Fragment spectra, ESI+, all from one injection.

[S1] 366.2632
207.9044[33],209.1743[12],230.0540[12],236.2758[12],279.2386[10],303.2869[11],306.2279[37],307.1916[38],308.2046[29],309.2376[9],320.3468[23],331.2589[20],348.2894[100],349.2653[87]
Tentative composition C21H36NO4+. Much of the strong signal is not assigned to this ion. Retention 1890 s.

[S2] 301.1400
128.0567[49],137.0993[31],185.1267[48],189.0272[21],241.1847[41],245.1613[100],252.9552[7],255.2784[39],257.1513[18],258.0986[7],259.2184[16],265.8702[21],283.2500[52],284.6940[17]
Tentative composition C16H22NaO4+. This scan alone may not settle the call. Much of the strong signal is not assigned to this ion. Retention 1892 s.

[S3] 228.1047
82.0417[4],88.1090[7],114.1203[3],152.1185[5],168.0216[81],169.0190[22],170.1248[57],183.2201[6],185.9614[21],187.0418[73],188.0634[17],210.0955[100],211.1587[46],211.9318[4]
Tentative composition C11H18NO2S+. Much of the strong signal is not assigned to this ion. Retention 1896 s.

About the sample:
Species: Homo sapiens
Instrument: LTQ Velos ETD
Material: blood plasma
Method: LC-MS/MS lipidomics positive mode
Clinical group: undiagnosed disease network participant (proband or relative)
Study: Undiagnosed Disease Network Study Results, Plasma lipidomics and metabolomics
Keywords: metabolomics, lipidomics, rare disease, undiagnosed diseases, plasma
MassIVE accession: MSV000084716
